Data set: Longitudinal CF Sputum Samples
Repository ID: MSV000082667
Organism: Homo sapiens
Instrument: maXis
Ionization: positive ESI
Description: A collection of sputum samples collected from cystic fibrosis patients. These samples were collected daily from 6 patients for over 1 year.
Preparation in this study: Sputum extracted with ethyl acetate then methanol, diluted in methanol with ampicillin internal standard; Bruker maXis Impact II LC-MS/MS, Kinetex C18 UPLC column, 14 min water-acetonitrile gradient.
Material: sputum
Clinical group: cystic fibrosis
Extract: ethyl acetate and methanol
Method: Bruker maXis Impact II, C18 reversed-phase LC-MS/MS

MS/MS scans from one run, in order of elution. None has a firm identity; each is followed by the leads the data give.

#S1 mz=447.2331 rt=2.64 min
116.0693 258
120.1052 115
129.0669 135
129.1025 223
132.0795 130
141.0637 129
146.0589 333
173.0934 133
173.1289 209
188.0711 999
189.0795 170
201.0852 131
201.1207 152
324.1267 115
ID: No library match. No formula scored well.

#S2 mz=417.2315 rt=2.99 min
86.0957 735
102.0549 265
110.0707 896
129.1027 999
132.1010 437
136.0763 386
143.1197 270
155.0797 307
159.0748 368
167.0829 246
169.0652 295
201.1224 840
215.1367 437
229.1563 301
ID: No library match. No formula scored well. Low-mass fragments fit 110.0707 C5H8N3+, 102.0549 C4H8NO2+. Commonly read as 110.0707 (histidine immonium), though other structures fit.

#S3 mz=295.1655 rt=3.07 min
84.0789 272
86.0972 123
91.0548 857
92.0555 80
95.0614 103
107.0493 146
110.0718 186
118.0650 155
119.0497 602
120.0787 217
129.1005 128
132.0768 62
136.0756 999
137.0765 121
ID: [M+H]+ of C15H22N2O4; probably H-Tyr-Leu-OH, CC(C)CC(NC(=O)C(N)Cc1ccc(O)cc1)C(=O)O or a near isomer. Class: Carboxylic acids and derivatives. This scan alone may not settle the call. (p = 0.77).
Possible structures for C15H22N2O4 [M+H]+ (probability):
H-Tyr-Leu-OH, CC(C)CC(NC(=O)C(N)Cc1ccc(O)cc1)C(=O)O: 0.33
H-Tyr-Ile-OH, CCC(C)C(NC(=O)C(N)Cc1ccc(O)cc1)C(=O)O: 0.08
something else: 0.59
